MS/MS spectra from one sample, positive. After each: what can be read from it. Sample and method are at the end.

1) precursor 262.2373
abundant: [262.2374 [precursor] 214.2168 [C13H28NO+]]
low abundance: [88.0758 [C4H10NO+] 56.0499 [C3H6N+] 122.0808 [C4H12NO3+] 74.0602 [C3H8NO+] 58.0655 [C3H8N+] 64.9779 97.9742 56.0472 71.9683]
[M+H]+ of C14H31NO3; a weak lead is N,N-bis(2-hydroxyethyl)decan-1-amine oxide, CCCCCCCCCC[N+]([O-])(CCO)CCO or something close to it. Retention time: 4.4 min.
Chance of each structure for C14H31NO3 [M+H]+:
- 0.63 N,N-bis(2-hydroxyethyl)decan-1-amine oxide, CCCCCCCCCC[N+]([O-])(CCO)CCO
- 0.37 none of these

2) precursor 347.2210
abundant: [347.2211 [precursor]]
less abundant: [329.2101 [C21H29O3+]]
low abundance: [159.1171 [C12H15+] 135.1167 [C10H15+] 147.1173 [C11H15+] 109.1012 [C8H13+] 107.0855 [C8H11+] 271.2563 93.0700 [C7H9+] 219.9286 81.0698 [C6H9+] 91.9087]
Tentatively CC12CC(C=O)C(=O)C(O)=C1CCC1C2CCC2(C)C1CCC2(C)O (C21H30O4, [M+H]+). Retention time: 4.0 min.
Chance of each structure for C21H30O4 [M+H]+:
- 0.58 CC12CC(C=O)C(=O)C(O)=C1CCC1C2CCC2(C)C1CCC2(C)O
- 0.04 CC12CCC(O)CC1=CCC1C2CCC2(C)C3C4COC12OC3CO4
- 0.38 none of these

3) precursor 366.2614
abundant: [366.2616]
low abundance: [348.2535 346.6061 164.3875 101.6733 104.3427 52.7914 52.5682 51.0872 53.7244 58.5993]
Best ion formula, uncertain: C19H37NNaO4+. This scan alone may not settle the call. Retention time: 3.9 min.

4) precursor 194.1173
abundant: [194.1174 [precursor] 135.0440 [C8H7O2+]]
less abundant: [71.9521 58.0657 [C3H8N+]]
low abundance: [130.9887 112.9784 111.9686]
Likely formula C11H16NO2 ([M]+, ion C11H16NO2+). Retention time: 4.4 min.
Chance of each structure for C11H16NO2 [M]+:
- 0.48 (4-carboxyphenyl)methyl-trimethylazanium, C[N+](C)(C)Cc1ccc(C(=O)O)cc1
- 0.03 (3-carboxyphenyl)methyl-trimethylazanium, C[N+](C)(C)Cc1cccc(C(=O)O)c1
- 0.49 none of these

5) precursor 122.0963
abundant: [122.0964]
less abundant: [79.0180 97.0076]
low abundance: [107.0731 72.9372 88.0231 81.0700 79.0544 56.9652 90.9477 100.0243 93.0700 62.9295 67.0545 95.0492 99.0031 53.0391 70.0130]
The ion is C8H12N+. Retention time: 4.1 min.

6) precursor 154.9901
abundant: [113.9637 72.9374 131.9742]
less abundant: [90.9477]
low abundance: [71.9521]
Reads as inorganic or metal-containing ion. Retention time: 3.8 min.

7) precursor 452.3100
abundant: [452.3118 [precursor] 110.0712 [C5H8N3+]]
less abundant: [156.0769 [C6H10N3O2+]]
low abundance: [406.3052 [C23H40N3O3+] 259.7076 436.7198 379.7750 187.1472 [C14H19+] 275.7057 113.0335 145.0508 52.0184 [C3H2N+] 66.9800 53.0571]
Likely formula C24H41N3O5 ([M+H]+, ion C24H42N3O5+). Likely class: Carboxylic acids and derivatives. This scan alone may not settle the call. Retention time: 4.3 min.
Chance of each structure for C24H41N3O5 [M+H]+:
- 0.10 O=C(O)CCCCCCCCCCCCCCCCC(=O)NC(Cc1cnc[nH]1)C(=O)O (in silico)
- 0.03 O=C(CCCCCCCC1OC1CCCCCCCCO)NC(Cc1cnc[nH]1)C(=O)O (in silico)
- 0.87 none of these

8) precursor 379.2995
abundant: [379.3004 [precursor]]
less abundant: [157.1011 [C12H13+] 145.1014 [C11H13+] 169.1012 [C13H13+] 81.0702 [C6H9+] 109.1021 [C8H13+]]
low abundance: [95.0856 [C7H11+] 131.0865 [C10H11+] 197.1319 [C15H17+] 223.1489 [C17H19+] 330.7376 297.2229 239.1807]
Best ion formula, uncertain: C27H39O+. Retention time: 4.1 min.
Chance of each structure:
- 0.09 C=C1c2ccccc2C(=C)C(C(C)CCC2CCCCC2)C1CC(C)C(C)=O as [M+H]+
- 0.06 C=C=CC=CC(CC)C1=CCC2C3CC=C4CC(O)CCC4(C)C3CCC12C as [M+H]+
- 0.05 diosgenin, CC1CCC2(OC1)OC1CC3C4CC=C5CC(O)CCC5(C)C4CCC3(C)C1C2C as [M+H-2H2O]+
- 0.80 none of these

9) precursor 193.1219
abundant: [119.0855 [C9H11+] 147.1168 [C11H15+] 135.0441 [C8H7O2+]]
less abundant: [58.0656 133.1006 [C10H13+] 105.0698 [C8H9+] 193.1225 [precursor] 175.1478]
low abundance: [111.9684 175.1119 [C12H15O+] 91.0543 [C7H7+] 133.0647 [C9H9O+]]
Likely formula C12H16O2 ([M+H]+, ion C12H17O2+). Retention time: 4.6 min.

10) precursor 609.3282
abundant: [180.1019 [C10H14NO2+] 303.1696 [C17H23N2O3+]]
less abundant: [124.0762 [C7H10NO+]]
Best ion formula, uncertain: C33H45N4O7+. Likely class: Tetrapyrroles and derivatives. Retention time: 4.2 min.

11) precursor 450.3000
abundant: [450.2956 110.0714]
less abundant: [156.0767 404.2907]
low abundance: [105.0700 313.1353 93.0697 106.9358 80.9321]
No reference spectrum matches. No confident formula. By mass alone: 156.0767 C6H10N3O2+, 110.0714 C5H8N3+, 105.0700 C8H9+, 93.0697 C7H9+. Commonly read as 110.0714 (histidine immonium), though other structures fit. Retention time: 3.9 min.

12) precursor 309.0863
abundant: [263.0811 [C16H11N2O2+] 309.0864 [precursor] 281.0917 [C16H13N2O3+]]
low abundance: [264.0851 206.0838]
[M+H]+ of C17H12N2O4, probably Flazin, O=C(O)c1cc2c([nH]c3ccccc32)c(-c2ccc(CO)o2)n1. Retention time: 3.8 min.
Chance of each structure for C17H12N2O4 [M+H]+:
- 0.75 Flazin, O=C(O)c1cc2c([nH]c3ccccc32)c(-c2ccc(CO)o2)n1
- 0.25 none of these

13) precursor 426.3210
abundant: [355.2632 [C24H35O2+] 337.2523 [C24H33O+]]
less abundant: [373.2740 [C24H37O3+] 159.1168 [C12H15+] 356.2652 161.1326 [C12H17+] 147.1168 [C11H15+] 173.1330 [C13H17+] 107.0855 [C8H11+]]
low abundance: [95.0855 [C7H11+] 199.1483 [C15H19+] 133.1010 [C10H13+] 319.2417 145.1013 [C11H13+] 135.1166 [C10H15+] 213.1641 [C16H21+] 121.1012 [C9H13+] 81.0700 [C6H9+]]
[M+NH4]+ of C24H40O5, probably Muricholic acid, CC(CCC(=O)O)C1CCC2C3C(O)C(O)C4CC(O)CCC4(C)C3CCC12C. Likely class: Steroids and steroid derivatives. Retention time: 4.5 min.
Chance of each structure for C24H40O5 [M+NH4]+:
- 0.73 Muricholic acid, CC(CCC(=O)O)C1CCC2C3C(O)C(O)C4CC(O)CCC4(C)C3CCC12C
- 0.05 CC(CCC(=O)O)C1CCC2C3C(O)CC4CC(O)CCC4(C)C3C(O)CC12C
- 0.22 none of these

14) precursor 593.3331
abundant: [345.1805 [C19H25N2O4+] 344.1729 [C19H24N2O4+•] 593.3333 [precursor] 468.2507 343.1644 [C19H23N2O4+] 166.0864 [C9H12NO2+]]
less abundant: [180.1020 [C10H14NO2+] 470.2597]
low abundance: [83.0857 [C6H11+] 346.1833 285.1596 [C17H21N2O2+] 126.0914 [C7H12NO+] 469.2565 81.0701 [C6H9+] 265.8417]
Tentatively Urobilinogen, CCC1=C(C)C(Cc2[nH]c(Cc3[nH]c(CC4NC(=O)C(C)=C4CC)c(C)c3CCC(=O)O)c(CCC(=O)O)c2C)NC1=O (C33H44N4O6, [M+H]+). Likely class: Tetrapyrroles and derivatives. Retention time: 3.8 min.
Chance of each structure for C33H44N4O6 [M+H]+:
- 0.52 Urobilinogen, CCC1=C(C)C(Cc2[nH]c(Cc3[nH]c(CC4NC(=O)C(C)=C4CC)c(C)c3CCC(=O)O)c(CCC(=O)O)c2C)NC1=O
- 0.48 none of these

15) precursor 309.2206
abundant: [309.2214 [precursor]]
less abundant: [281.2254 [C21H29+] 291.2095 [C22H27+] 263.0822]
low abundance: [185.1315 [C14H17+] 159.1169 [C12H15+] 235.1478 [C18H19+] 253.1934 105.0697 [C8H9+] 298.0979 93.0696 [C7H9+] 152.1437 215.1076 81.0699 [C6H9+] 251.1799 [C19H23+] 103.9469 95.0855 [C7H11+]]
Best ion formula, uncertain: C22H29O+. Retention time: 4.0 min.

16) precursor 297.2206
abundant: [297.2203 [precursor]]
less abundant: [232.9285 173.1329 [C13H17+] 105.0700 [C8H9+]]
low abundance: [95.0857 [C7H11+] 147.1169 [C11H15+] 93.0696 [C7H9+] 279.2091 171.1165 [C13H15+] 197.1314 119.0855 [C9H11+] 109.1018 [C8H13+] 69.0701 [C5H9+] 85.9096 133.1009 [C10H13+] 151.1804]
The ion is C21H29O+. Retention time: 4.3 min.
Chance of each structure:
- 0.09 Alfaxalone, CC(=O)C1CCC2C3CCC4CC(O)CCC4(C)C3C(=O)CC12C as [M+H-2H2O]+
- 0.06 CC(=O)C1CCC2C3=CC=C4C=CCCC4(C)C3CCC12C as [M+H]+
- 0.05 16-Dehydropregnenolone, CC(=O)C1=CCC2C3CC=C4CC(O)CCC4(C)C3CCC12C as [M+H-H2O]+
- 0.05 C=C=C1CCC2C(=CC=C3CC(O)CCC3=C)CCCC12C as [M+H]+
- 0.75 none of these

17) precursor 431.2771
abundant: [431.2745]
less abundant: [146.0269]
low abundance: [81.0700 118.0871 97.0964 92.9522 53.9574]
Best ion formula, uncertain: C24H40NaO5+. This scan alone may not settle the call. Retention time: 4.3 min.

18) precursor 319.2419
abundant: [319.2419 [precursor]]
less abundant: [223.1482 [C17H19+] 209.1324 [C16H17+] 263.1789 [C20H23+]]
low abundance: [159.1170 [C12H15+] 211.1480 [C16H19+] 237.1640 [C18H21+] 277.1951 [C21H25+] 81.0701 [C6H9+] 249.1641 [C19H21+] 95.0854 [C7H11+] 173.1326 [C13H17+] 107.0853 [C8H11+] 197.1322 [C15H17+] 109.1011 [C8H13+] 225.1647 [C17H21+] 135.1165 [C10H15+] 121.1012 [C9H13+]]
Best ion formula, uncertain: C24H31+. Retention time: 4.6 min.

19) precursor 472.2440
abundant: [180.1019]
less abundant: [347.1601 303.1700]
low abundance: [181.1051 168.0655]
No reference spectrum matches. Formula candidates: C25H34N3O6+, score 0.46. Retention time: 3.8 min.

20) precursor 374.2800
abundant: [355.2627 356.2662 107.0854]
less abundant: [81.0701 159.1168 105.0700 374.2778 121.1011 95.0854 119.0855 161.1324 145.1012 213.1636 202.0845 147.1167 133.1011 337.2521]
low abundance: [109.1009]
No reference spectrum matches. No confident formula. By mass alone: 161.1324 C12H17+, 159.1168 C12H15+, 147.1167 C11H15+, 145.1012 C11H13+, 133.1011 C10H13+, 121.1011 C9H13+, 119.0855 C9H11+, 109.1009 C8H13+, 107.0854 C8H11+, 105.0700 C8H9+, 95.0854 C7H11+, 81.0701 C6H9+. Retention time: 4.3 min.

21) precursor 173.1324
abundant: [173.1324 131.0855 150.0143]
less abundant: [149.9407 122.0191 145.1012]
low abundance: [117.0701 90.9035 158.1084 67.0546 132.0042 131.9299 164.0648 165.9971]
The ion is C13H17+. Retention time: 4.1 min.

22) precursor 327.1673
abundant: [327.1677 [precursor] 202.0837 [C10H13NNaO2+]]
less abundant: [253.1935]
low abundance: [161.1324 [C12H17+] 119.0855 [C9H11+] 309.2199 185.1324 [C14H17+] 173.1326 [C13H17+] 95.0853 [C7H11+] 281.2271 159.1166 [C12H15+] 107.0858 [C8H11+] 150.9374]
Likely formula C17H24N2O3 ([M+Na]+, ion C17H24N2NaO3+). This scan alone may not settle the call. Retention time: 3.9 min.

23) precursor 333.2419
abundant: [333.2427 [precursor] 315.2304]
less abundant: [297.2204 [C21H29O+] 81.0701 [C6H9+] 107.0858 [C8H11+] 93.0698 [C7H9+] 133.1017 [C10H13+] 159.1174 [C12H15+] 147.1168 [C11H15+] 149.1324 [C11H17+] 121.1013 [C9H13+] 105.0698 [C8H9+] 135.1167 [C10H15+] 279.2091 95.0855 [C7H11+] 131.0855 [C10H11+]]
low abundance: [119.0852 [C9H11+] 173.1326 [C13H17+]]
Likely formula C21H32O3 ([M+H]+, ion C21H33O3+). Likely class: Steroids and steroid derivatives. Retention time: 4.0 min.
Chance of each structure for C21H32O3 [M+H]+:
- 0.30 Alfaxalone, CC(=O)C1CCC2C3CCC4CC(O)CCC4(C)C3C(=O)CC12C
- 0.13 CC(=O)C1=CCC2C3CCC4CC(O)C(O)CC4(C)C3CCC12C
- 0.12 21-Hydroxypregnenolone, CC12CCC(O)CC1=CCC1C2CCC2(C)C(C(=O)CO)CCC12
- 0.08 CC(=O)C1CCC2C3CC(O)=C4CC(O)CCC4(C)C3CCC12C
- 0.37 none of these

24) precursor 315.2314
abundant: [315.2312 [precursor] 297.2198 107.0855 [C8H11+]]
less abundant: [147.1175 [C11H15+] 175.1122 [C12H15O+] 121.1017 [C9H13+] 159.1173 [C12H15+] 133.1016 [C10H13+] 119.0860 [C9H11+] 95.0858 [C7H11+] 93.0702 [C7H9+] 145.1015 [C11H13+] 279.2108 [C21H27+] 105.0701 [C8H9+] 109.1014 [C8H13+]]
low abundance: [81.0702 [C6H9+] 157.1017 [C12H13+] 135.1169 [C10H15+]]
The ion is C21H31O2+. Likely class: Steroids and steroid derivatives. Retention time: 4.0 min.
Chance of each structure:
- 0.30 Alfaxalone, CC(=O)C1CCC2C3CCC4CC(O)CCC4(C)C3C(=O)CC12C as [M+H-H2O]+
- 0.11 16-Dehydropregnenolone, CC(=O)C1=CCC2C3CC=C4CC(O)CCC4(C)C3CCC12C as [M+H]+
- 0.10 21-Hydroxypregnenolone, CC12CCC(O)CC1=CCC1C2CCC2(C)C(C(=O)CO)CCC12 as [M+H-H2O]+
- 0.06 CC12CC(=O)C3C(CCC4CC(O)CCC43C)C1CCC2=CCO as [M+H-H2O]+
- 0.06 3alpha,20alpha,21-Trihydroxy-5beta-pregnane-11-one, CC12CC(=O)C3C(CCC4CC(O)CCC43C)C1CCC2C(O)CO as [M+H-2H2O]+
- 0.37 none of these

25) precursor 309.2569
abundant: [309.2569 [precursor]]
less abundant: [199.1474 [C15H19+] 159.1168 [C12H15+]]
low abundance: [147.1167 [C11H15+] 213.1635 [C16H21+] 121.1007 [C9H13+] 81.0698 [C6H9+] 95.0856 [C7H11+] 161.1326 [C12H17+] 149.1324 [C11H17+] 201.1646 [C15H21+] 93.0701 [C7H9+] 119.0855 [C9H11+] 133.1008 [C10H13+] 143.0854 [C11H11+] 175.1463 107.0854 [C8H11+] 83.0855 [C6H11+]]
Best ion formula, uncertain: C23H33+. Another ion of the same compound would help confirm this. Retention time: 4.6 min.

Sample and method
Species: Rattus
Instrument: Q Exactive
Preparation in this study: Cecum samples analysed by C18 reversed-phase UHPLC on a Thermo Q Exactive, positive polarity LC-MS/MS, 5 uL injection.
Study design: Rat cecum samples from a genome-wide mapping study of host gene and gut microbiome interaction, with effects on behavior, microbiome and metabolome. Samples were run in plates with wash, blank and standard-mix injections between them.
Material: cecum
Method: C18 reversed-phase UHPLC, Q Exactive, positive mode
Title: SEED - Rat Cecum
MassIVE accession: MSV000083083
